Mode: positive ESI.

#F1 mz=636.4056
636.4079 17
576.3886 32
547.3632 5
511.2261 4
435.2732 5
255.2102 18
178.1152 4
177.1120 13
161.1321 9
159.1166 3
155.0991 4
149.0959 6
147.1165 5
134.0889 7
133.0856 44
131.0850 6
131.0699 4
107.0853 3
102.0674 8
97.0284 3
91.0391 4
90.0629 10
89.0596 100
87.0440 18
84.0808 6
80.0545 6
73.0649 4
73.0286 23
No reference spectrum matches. Formula: undetermined. Small ions: 89.0596 C4H9O2+, 87.0440 C4H7O2+, 73.0286 C3H5O2+. tR 127 s.

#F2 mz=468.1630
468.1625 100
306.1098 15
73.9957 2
[M+Na]+ of C23H27NO8; a weak lead is O=C(C=Cc1ccc(OC2OC(CO)C(O)C(O)C2O)cc1)NCCc1ccc(O)cc1 or something close to it. Another ion of the same compound would help confirm this. (p = 0.51). tR 53 s.

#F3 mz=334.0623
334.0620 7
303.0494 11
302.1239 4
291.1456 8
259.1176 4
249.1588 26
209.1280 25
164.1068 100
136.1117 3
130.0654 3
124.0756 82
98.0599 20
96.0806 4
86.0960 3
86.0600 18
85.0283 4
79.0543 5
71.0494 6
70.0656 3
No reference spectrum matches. Candidate ion formulas, none certain: C12H17ClN3O4S+, score 0.32. Small ions: 124.0756 C7H10NO+, 98.0599 C5H8NO+, 86.0600 C4H8NO+. tR 56 s.

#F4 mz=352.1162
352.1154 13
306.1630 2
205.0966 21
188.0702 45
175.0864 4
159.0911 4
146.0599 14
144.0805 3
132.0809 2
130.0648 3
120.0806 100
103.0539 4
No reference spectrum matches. Candidate ion formulas, none certain: C12H22N3O7S+, score 0.09. Small ions: 120.0806 C8H10N+. tR 79 s.

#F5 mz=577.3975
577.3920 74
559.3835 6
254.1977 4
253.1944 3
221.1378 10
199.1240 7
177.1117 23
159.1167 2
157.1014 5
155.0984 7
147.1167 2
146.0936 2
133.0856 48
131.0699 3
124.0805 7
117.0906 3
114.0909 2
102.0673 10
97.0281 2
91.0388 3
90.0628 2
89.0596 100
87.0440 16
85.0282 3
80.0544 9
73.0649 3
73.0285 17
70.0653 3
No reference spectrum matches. Candidate ion formulas, none certain: C29H58N2O7P+, score 0.20. Small ions: 89.0596 C4H9O2+, 87.0440 C4H7O2+, 73.0285 C3H5O2+. tR 121 s.

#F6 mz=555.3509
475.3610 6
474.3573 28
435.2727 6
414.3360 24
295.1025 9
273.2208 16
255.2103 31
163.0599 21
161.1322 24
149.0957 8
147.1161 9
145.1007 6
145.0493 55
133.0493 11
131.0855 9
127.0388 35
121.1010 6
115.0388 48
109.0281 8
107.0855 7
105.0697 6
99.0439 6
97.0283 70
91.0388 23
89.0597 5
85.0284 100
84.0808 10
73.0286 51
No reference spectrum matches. Formula: undetermined. Small ions: 145.0493 C6H9O4+, 97.0283 C5H5O2+, 85.0284 C4H5O2+. tR 121 s.

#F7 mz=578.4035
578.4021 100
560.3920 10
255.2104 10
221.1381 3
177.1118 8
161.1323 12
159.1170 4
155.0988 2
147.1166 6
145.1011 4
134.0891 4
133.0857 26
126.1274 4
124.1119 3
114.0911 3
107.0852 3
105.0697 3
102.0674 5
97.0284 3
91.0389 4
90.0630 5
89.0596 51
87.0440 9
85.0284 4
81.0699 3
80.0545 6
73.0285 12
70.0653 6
[M+H]+ of C33H55NO7; a weak lead is CC1CCC2(NC1)OC1CC3C4CCC5CC(OC6OC(CO)C(O)C(O)C6O)CCC5(C)C4CCC3(C)C1C2C or something close to it. This scan alone may not settle the call. (p = 0.52). tR 120 s.
Chance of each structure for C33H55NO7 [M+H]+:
  0.52 CC1CCC2(NC1)OC1CC3C4CCC5CC(OC6OC(CO)C(O)C(O)C6O)CCC5(C)C4CCC3(C)C1C2C
  0.48 none of these

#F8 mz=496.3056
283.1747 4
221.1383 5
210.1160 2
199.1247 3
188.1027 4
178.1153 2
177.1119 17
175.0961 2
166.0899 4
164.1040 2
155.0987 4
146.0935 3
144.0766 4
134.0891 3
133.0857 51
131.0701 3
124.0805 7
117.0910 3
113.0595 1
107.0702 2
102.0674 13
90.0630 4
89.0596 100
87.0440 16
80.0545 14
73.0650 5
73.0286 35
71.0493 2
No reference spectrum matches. Formula: undetermined. Small ions: 89.0596 C4H9O2+, 87.0440 C4H7O2+, 73.0286 C3H5O2+. tR 134 s.

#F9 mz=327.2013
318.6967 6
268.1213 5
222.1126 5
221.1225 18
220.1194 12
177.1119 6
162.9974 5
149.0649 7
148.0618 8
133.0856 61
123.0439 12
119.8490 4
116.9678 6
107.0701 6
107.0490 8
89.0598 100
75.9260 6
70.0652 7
[M+H]+ of C14H30O8: heptaethylene glycol, OCCOCCOCCOCCOCCOCCOCCO. This scan alone may not settle the call. (p = 0.92). tR 40 s.
Chance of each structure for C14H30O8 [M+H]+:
  0.92 heptaethylene glycol, OCCOCCOCCOCCOCCOCCOCCO
  0.08 none of these

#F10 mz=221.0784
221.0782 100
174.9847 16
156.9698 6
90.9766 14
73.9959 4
Best ion formula, uncertain: C10H14NaO4+. tR 68 s.

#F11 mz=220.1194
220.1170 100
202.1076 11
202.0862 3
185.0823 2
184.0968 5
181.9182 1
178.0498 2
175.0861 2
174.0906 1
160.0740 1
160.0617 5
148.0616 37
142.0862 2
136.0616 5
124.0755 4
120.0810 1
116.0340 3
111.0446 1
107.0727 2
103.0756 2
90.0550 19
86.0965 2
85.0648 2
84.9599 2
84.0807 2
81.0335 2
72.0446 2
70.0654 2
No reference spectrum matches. Formula: undetermined. Losses from the precursor: H2O to 202.1076. Small ions: 148.0616 C6H6N5+, 136.0616 C5H6N5+, 90.0550 C3H8NO2+. tR 35 s.

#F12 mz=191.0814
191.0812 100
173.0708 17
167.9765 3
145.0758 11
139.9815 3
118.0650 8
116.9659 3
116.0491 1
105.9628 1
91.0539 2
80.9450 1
Ion C10H11N2O2+, likely [M+H]+ of C10H10N2O2; structure open. This scan alone may not settle the call. (p = 0.85). tR 72 s.
Chance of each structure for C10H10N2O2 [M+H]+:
  0.11 6,7-dimethyl-1,4-dihydroquinoxaline-2,3-dione, Cc1cc2[nH]c(=O)c(=O)[nH]c2cc1C
  0.89 none of these

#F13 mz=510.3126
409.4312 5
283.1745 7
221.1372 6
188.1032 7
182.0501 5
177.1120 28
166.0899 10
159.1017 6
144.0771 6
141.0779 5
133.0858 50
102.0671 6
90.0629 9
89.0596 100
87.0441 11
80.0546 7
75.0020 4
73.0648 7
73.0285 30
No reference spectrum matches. Formula: undetermined. Small ions: 89.0596 C4H9O2+, 87.0441 C4H7O2+, 73.0285 C3H5O2+. tR 138 s.

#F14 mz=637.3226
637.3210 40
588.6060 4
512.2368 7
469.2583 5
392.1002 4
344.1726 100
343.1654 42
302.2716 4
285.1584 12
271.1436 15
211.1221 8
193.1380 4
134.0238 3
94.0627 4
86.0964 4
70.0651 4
Ion C34H45N4O8+, likely [2M+H]+ of C17H22N2O4; structure open. Another ion of the same compound would help confirm this. (p = 0.81). tR 114 s.

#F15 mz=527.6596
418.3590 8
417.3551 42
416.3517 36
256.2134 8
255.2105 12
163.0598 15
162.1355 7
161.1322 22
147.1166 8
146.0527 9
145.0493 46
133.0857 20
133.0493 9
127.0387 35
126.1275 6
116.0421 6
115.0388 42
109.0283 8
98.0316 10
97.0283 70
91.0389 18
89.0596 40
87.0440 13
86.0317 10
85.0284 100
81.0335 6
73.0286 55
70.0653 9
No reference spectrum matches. Formula: undetermined. Small ions: 97.0283 C5H5O2+, 85.0284 C4H5O2+, 73.0286 C3H5O2+. tR 122 s.

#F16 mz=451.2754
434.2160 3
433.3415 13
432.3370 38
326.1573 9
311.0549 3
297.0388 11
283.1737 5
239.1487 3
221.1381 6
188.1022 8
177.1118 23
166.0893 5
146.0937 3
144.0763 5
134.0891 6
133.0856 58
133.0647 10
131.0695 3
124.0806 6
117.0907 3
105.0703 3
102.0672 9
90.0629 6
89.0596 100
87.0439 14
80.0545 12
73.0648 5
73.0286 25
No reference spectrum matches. Formula: undetermined. Small ions: 89.0596 C4H9O2+, 87.0439 C4H7O2+, 73.0286 C3H5O2+. tR 131 s.

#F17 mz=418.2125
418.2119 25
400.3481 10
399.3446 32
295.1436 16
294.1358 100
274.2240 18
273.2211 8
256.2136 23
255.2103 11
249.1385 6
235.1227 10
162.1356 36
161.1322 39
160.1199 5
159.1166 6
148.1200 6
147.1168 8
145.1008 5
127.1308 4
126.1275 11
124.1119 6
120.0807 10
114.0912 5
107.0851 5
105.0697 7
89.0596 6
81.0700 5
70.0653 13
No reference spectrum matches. Candidate ion formulas, none certain: C25H28N3O3+, score 0.44. Small ions: 161.1322 C12H17+, 126.1275 C8H16N+, 70.0653 C4H8N+. tR 126 s.

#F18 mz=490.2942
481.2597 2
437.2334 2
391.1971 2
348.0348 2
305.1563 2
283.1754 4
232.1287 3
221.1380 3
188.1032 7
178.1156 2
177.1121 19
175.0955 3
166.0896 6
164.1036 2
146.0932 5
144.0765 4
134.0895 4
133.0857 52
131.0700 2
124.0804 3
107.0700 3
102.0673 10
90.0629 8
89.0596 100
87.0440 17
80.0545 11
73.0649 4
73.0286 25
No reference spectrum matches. Candidate ion formulas, none certain: C23H44N3O6S+, score 0.15. Small ions: 89.0596 C4H9O2+, 87.0440 C4H7O2+, 73.0286 C3H5O2+. tR 135 s.

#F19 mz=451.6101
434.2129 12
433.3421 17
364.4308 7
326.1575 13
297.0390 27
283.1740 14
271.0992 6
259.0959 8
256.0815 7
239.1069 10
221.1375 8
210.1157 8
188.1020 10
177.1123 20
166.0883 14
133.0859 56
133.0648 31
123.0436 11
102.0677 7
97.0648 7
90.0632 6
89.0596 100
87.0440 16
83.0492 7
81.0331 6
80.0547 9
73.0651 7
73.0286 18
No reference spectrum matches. Formula: undetermined. Small ions: 89.0596 C4H9O2+, 87.0440 C4H7O2+, 73.0286 C3H5O2+. tR 131 s.

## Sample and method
Listed for the study as a whole: Homo sapiens, Solanum lycopersicum
MS platform: Q Exactive
Study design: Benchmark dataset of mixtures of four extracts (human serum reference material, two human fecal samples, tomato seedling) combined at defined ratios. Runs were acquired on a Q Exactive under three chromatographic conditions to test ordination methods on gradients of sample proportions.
Material: mixture of extracts
Method: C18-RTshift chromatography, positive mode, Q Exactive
Extract: 70/30 methanol/water, SPE
Group: mixture percent fecal 1_fecal 2_tomato_serum: 40_20_20_20
Dataset: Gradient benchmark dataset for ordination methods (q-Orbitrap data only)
Tags: non-targeted LC-MS/MS, metabolomics, Benchmarking dataset, Gradient benchmarking dataset
